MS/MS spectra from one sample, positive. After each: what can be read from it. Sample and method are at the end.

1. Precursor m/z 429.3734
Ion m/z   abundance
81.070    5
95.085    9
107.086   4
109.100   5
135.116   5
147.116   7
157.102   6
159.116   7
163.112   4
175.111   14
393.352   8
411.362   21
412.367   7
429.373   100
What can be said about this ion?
Tentatively CCC(CCC(C)C1CCC2C3C(=O)C=C4CC(O)CCC4(C)C3CCC12C)C(C)C or a related isomer (C29H48O2, [M+H]+). Class: Steroids and steroid derivatives. Confidence 0.51. Retention time: 9.4 min.
Candidates for C29H48O2 [M+H]+, with the chance of each: CCC(CCC(C)C1CCC2C3C(=O)C=C4CC(O)CCC4(C)C3CCC12C)C(C)C 0.24; 6alpha-hydroxystigmast-4-en-3-one, CCC(CCC(C)C1CCC2C3CC(O)C4=CC(=O)CCC4(C)C3CCC12C)C(C)C 0.10; CCC(CCC(C)C1CCC2C3C(C=O)=C4CC(O)CCC4(C)C3CCC12C)C(C)C 0.05; other 0.61
Fragment ions: 81.070 C6H9+; 95.085 C7H11+; 107.086 C8H11+; 109.100 C8H13+; 135.116 C10H15+; 147.116 C11H15+; 157.102 C12H13+; 159.116 C12H15+; 163.112 C11H15O+; 175.111 C12H15O+; 393.352 C29H45+; 411.362 C29H47O+; 429.373 C29H49O2+ (precursor)

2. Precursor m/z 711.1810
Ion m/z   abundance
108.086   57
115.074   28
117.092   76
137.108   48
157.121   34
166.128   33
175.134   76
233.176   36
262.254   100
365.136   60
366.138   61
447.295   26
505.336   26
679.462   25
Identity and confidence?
Unassigned. Retention time: 9.5 min.

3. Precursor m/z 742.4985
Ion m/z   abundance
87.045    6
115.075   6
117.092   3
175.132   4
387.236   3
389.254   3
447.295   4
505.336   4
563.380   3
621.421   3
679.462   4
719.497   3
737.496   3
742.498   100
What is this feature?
Low-mass fragments fit 87.045 C4H7O2+. Retention time: 9.5 min.

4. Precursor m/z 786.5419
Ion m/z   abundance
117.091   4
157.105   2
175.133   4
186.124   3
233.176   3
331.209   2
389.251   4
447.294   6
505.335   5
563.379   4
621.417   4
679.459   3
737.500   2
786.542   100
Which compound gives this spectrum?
Likely the lipid PC O-36:6 (C44H78NO7P, [M+Na]+). This ion alone may not settle the call. Confidence 0.76. Retention time: 9.6 min.
Fragment ions: 117.091 C6H13O2+; 175.133 C9H19O3+; 186.124 C11H17NNa+; 233.176 C12H25O4+; 786.542 C44H78NNaO7P+ (precursor)

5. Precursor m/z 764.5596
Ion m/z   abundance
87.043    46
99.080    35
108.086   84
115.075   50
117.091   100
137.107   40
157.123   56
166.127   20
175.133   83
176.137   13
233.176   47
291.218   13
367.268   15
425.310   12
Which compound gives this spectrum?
Likely the lipid PC O-36:6 (C44H78NO7P, [M+H]+). This scan alone may not settle the call. Confidence 0.71. Retention time: 9.6 min.
Fragment ions: 87.043 C4H7O2+; 99.080 C6H11O+; 115.075 C6H11O2+; 117.091 C6H13O2+; 157.123 C9H17O2+; 175.133 C9H19O3+; 233.176 C12H25O4+

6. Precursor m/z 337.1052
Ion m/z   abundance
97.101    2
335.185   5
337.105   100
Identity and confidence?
Ion formula probably C18H18NaO5+. This scan alone may not settle the call. Retention time: 9.6 min.

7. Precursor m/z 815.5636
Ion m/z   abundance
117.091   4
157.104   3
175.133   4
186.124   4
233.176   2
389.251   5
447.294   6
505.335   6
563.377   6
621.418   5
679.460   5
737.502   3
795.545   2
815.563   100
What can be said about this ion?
Ion formula probably C46H81NaO8P+. This ion alone may not settle the call. Confidence 0.77. Retention time: 9.8 min.
Fragment ions: 117.091 C6H13O2+; 175.133 C9H19O3+; 233.176 C12H25O4+; 815.563 C46H81NaO8P+ (precursor)

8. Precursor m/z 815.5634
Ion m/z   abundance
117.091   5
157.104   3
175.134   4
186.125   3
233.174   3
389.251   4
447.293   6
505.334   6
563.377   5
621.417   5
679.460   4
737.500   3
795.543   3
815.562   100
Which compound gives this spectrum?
Ion formula probably C46H81NaO8P+. This ion alone may not settle the call. Retention time: 9.8 min.

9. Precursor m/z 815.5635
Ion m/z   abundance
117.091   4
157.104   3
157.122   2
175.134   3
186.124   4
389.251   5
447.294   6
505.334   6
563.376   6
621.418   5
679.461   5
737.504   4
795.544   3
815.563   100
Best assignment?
Ion formula probably C46H81NaO8P+. This ion alone may not settle the call. Retention time: 9.8 min.

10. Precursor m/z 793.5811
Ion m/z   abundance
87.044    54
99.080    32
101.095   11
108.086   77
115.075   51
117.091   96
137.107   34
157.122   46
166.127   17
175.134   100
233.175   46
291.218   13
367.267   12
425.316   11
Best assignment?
Low-mass fragments fit 87.044 C4H7O2+. Retention time: 9.9 min.

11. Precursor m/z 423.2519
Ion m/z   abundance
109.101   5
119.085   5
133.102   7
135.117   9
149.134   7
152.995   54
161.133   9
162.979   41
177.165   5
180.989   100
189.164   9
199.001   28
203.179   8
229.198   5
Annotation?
C20H40O7P+; most likely C20H39O7P as [M+H]+. No structure assigned. This scan alone may not settle the call. Confidence 0.86. Retention time: 9.9 min.
Candidates for C20H39O7P [M+H]+, with the chance of each: dibutyl 2-dibutoxyphosphorylbutanedioate, CCCCOC(=O)CC(C(=O)OCCCC)P(=O)(OCCCC)OCCCC 0.30; (1,4-dioctoxy-1,4-dioxobutan-2-yl)phosphonic acid, CCCCCCCCOC(=O)CC(C(=O)OCCCCCCCC)P(=O)(O)O 0.11; other 0.59
Fragment ions: 109.101 C8H13+; 119.085 C9H11+; 133.102 C10H13+; 135.117 C10H15+; 149.134 C11H17+; 152.995 C3H6O5P+; 161.133 C12H17+; 162.979 C4H4O5P+; 177.165 C13H21+; 180.989 C4H6O6P+; 189.164 C14H21+; 203.179 C15H23+

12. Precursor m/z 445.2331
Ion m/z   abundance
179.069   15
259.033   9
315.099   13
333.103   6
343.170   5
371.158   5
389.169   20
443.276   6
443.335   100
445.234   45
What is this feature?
Ion formula probably C20H39NaO7P+. Retention time: 10.1 min.

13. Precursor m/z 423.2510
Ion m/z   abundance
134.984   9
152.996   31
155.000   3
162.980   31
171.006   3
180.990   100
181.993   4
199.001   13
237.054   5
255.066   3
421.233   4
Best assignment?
[M+H]+ of C20H39O7P; best candidate, uncertain: dibutyl 2-dibutoxyphosphorylbutanedioate, CCCCOC(=O)CC(C(=O)OCCCC)P(=O)(OCCCC)OCCCC. Confidence 0.64. Retention time: 10.1 min.
Candidates for C20H39O7P [M+H]+, with the chance of each: dibutyl 2-dibutoxyphosphorylbutanedioate, CCCCOC(=O)CC(C(=O)OCCCC)P(=O)(OCCCC)OCCCC 0.64; other 0.36
Fragment ions: 134.984 C3H4O4P+; 152.996 C3H6O5P+; 162.980 C4H4O5P+; 180.990 C4H6O6P+; 237.054 C8H14O6P+

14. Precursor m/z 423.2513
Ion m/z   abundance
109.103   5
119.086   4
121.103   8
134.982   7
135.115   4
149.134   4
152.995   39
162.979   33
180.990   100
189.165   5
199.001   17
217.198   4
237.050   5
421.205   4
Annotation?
[M+H]+ of C20H39O7P; best candidate, uncertain: dibutyl 2-dibutoxyphosphorylbutanedioate, CCCCOC(=O)CC(C(=O)OCCCC)P(=O)(OCCCC)OCCCC. Confidence 0.61. Retention time: 10.2 min.
Candidates for C20H39O7P [M+H]+, with the chance of each: dibutyl 2-dibutoxyphosphorylbutanedioate, CCCCOC(=O)CC(C(=O)OCCCC)P(=O)(OCCCC)OCCCC 0.61; other 0.39
Fragment ions: 109.103 C8H13+; 152.995 C3H6O5P+; 162.979 C4H4O5P+; 180.990 C4H6O6P+; 189.165 C14H21+; 199.001 C4H8O7P+

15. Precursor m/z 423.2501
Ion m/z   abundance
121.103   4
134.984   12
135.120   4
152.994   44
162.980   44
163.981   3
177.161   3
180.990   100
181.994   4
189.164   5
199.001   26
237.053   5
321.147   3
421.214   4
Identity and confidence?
[M+H]+ of C20H39O7P; best candidate, uncertain: dibutyl 2-dibutoxyphosphorylbutanedioate, CCCCOC(=O)CC(C(=O)OCCCC)P(=O)(OCCCC)OCCCC. Class: Organic phosphonic acids and derivatives. Confidence 0.63. Retention time: 10.3 min.
Candidates for C20H39O7P [M+H]+, with the chance of each: dibutyl 2-dibutoxyphosphorylbutanedioate, CCCCOC(=O)CC(C(=O)OCCCC)P(=O)(OCCCC)OCCCC 0.63; other 0.37
Fragment ions: 121.103 C9H13+; 134.984 C3H4O4P+; 152.994 C3H6O5P+; 162.980 C4H4O5P+; 180.990 C4H6O6P+; 189.164 C14H21+; 237.053 C8H14O6P+

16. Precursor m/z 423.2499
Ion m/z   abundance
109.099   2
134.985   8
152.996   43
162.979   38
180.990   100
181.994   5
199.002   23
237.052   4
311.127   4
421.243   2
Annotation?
[M+H]+ of C20H39O7P; best candidate, uncertain: dibutyl 2-dibutoxyphosphorylbutanedioate, CCCCOC(=O)CC(C(=O)OCCCC)P(=O)(OCCCC)OCCCC. Confidence 0.64. Retention time: 10.3 min.
Candidates for C20H39O7P [M+H]+, with the chance of each: dibutyl 2-dibutoxyphosphorylbutanedioate, CCCCOC(=O)CC(C(=O)OCCCC)P(=O)(OCCCC)OCCCC 0.64; other 0.36
Fragment ions: 134.985 C3H4O4P+; 152.996 C3H6O5P+; 162.979 C4H4O5P+; 180.990 C4H6O6P+; 237.052 C8H14O6P+

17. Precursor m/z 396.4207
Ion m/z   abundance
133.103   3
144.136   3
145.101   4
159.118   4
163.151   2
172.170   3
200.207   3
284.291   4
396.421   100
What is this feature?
The ion is C26H54NO+. This scan alone may not settle the call. Retention time: 10.3 min.

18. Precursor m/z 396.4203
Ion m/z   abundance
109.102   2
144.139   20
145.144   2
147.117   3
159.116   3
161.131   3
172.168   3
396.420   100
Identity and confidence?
C26H54NO+; most likely C26H53NO as [M+H]+. No structure assigned. Confidence 0.70. Retention time: 10.4 min.
Candidates for C26H53NO [M+H]+, with the chance of each: 16-methyl-N-octylheptadecanamide, CCCCCCCCNC(=O)CCCCCCCCCCCCCCC(C)C 0.09; N-octadecyloctanamide, CCCCCCCCCCCCCCCCCCNC(=O)CCCCCCC 0.04; other 0.87
Fragment ions: 109.102 C8H13+; 144.139 C8H18NO+; 396.420 C26H54NO+ (precursor)

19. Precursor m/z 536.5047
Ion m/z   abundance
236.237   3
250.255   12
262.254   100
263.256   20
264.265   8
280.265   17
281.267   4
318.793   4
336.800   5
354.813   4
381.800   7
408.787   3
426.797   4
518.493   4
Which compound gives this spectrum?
C34H66NO3+; most likely C34H65NO3 as [M+H]+. No structure assigned. This scan alone may not settle the call. Confidence 0.81. Retention time: 10.4 min.
Fragment ions: 250.255 C17H32N+; 262.254 C18H32N+; 280.265 C18H34NO+

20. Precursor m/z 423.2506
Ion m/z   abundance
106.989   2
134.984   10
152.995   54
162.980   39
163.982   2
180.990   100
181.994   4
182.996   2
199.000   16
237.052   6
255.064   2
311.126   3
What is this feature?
[M+H]+ of C20H39O7P; best candidate, uncertain: dibutyl 2-dibutoxyphosphorylbutanedioate, CCCCOC(=O)CC(C(=O)OCCCC)P(=O)(OCCCC)OCCCC. Confidence 0.64. Retention time: 10.4 min.
Candidates for C20H39O7P [M+H]+, with the chance of each: dibutyl 2-dibutoxyphosphorylbutanedioate, CCCCOC(=O)CC(C(=O)OCCCC)P(=O)(OCCCC)OCCCC 0.64; other 0.36
Fragment ions: 134.984 C3H4O4P+; 152.995 C3H6O5P+; 162.980 C4H4O5P+; 180.990 C4H6O6P+; 199.000 C4H8O7P+; 237.052 C8H14O6P+

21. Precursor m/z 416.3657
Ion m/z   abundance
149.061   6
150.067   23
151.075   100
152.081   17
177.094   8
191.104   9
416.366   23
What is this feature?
Formula candidates: C26H46N3O+ (65% of fragment height). Retention time: 10.4 min.

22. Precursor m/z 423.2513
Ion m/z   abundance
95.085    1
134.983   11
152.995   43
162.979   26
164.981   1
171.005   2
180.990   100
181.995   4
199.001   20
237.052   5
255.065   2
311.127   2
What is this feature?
[M+H]+ of C20H39O7P; best candidate, uncertain: dibutyl 2-dibutoxyphosphorylbutanedioate, CCCCOC(=O)CC(C(=O)OCCCC)P(=O)(OCCCC)OCCCC. Confidence 0.64. Retention time: 10.4 min.
Candidates for C20H39O7P [M+H]+, with the chance of each: dibutyl 2-dibutoxyphosphorylbutanedioate, CCCCOC(=O)CC(C(=O)OCCCC)P(=O)(OCCCC)OCCCC 0.64; other 0.36
Fragment ions: 134.983 C3H4O4P+; 152.995 C3H6O5P+; 162.979 C4H4O5P+; 180.990 C4H6O6P+; 199.001 C4H8O7P+; 237.052 C8H14O6P+

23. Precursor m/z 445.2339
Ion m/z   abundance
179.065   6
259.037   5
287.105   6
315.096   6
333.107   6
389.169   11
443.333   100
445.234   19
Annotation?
Ion formula probably C20H39NaO7P+. Much of the strong signal is not assigned to this ion. Retention time: 10.6 min.

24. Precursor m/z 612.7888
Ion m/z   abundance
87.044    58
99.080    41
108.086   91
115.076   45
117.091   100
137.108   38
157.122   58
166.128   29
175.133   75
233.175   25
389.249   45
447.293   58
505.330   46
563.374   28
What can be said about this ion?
Low-mass fragments fit 137.108 C8H13N2+, 87.044 C4H7O2+. Retention time: 10.7 min.

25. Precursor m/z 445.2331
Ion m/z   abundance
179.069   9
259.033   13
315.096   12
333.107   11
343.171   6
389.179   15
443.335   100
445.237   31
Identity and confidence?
Ion formula probably C20H39NaO7P+. Much of the strong signal is not assigned to this ion. Retention time: 10.8 min.

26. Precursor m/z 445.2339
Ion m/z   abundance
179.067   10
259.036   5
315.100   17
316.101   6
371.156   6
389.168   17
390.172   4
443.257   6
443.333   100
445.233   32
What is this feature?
The ion is C20H39NaO7P+. This ion alone may not settle the call. Much of the strong signal is not assigned to this ion. Retention time: 10.9 min.

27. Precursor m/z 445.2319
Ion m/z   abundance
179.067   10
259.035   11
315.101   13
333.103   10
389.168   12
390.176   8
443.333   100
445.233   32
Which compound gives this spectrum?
Ion formula probably C20H39NaO7P+. Much of the strong signal is not assigned to this ion. Retention time: 11.0 min.

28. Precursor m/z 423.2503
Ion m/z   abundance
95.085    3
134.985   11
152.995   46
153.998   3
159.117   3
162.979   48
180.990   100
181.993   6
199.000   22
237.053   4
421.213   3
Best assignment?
[M+H]+ of C20H39O7P; best candidate, uncertain: dibutyl 2-dibutoxyphosphorylbutanedioate, CCCCOC(=O)CC(C(=O)OCCCC)P(=O)(OCCCC)OCCCC. Confidence 0.64. Retention time: 11.0 min.
Candidates for C20H39O7P [M+H]+, with the chance of each: dibutyl 2-dibutoxyphosphorylbutanedioate, CCCCOC(=O)CC(C(=O)OCCCC)P(=O)(OCCCC)OCCCC 0.64; other 0.36
Fragment ions: 134.985 C3H4O4P+; 152.995 C3H6O5P+; 162.979 C4H4O5P+; 180.990 C4H6O6P+; 199.000 C4H8O7P+

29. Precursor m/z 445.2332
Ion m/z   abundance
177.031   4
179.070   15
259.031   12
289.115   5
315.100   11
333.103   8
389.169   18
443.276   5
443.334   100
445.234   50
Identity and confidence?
The ion is C20H39NaO7P+. This ion alone may not settle the call. Retention time: 11.0 min.

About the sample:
Organism or sample type: Homo sapiens
MS platform: maXis
Preparation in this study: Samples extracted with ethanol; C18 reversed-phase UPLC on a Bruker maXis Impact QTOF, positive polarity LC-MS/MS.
Clinical group: healthy late preterm infant
Material: feces
Method: C18 RP-UPLC maXis Impact positive mode
Keywords: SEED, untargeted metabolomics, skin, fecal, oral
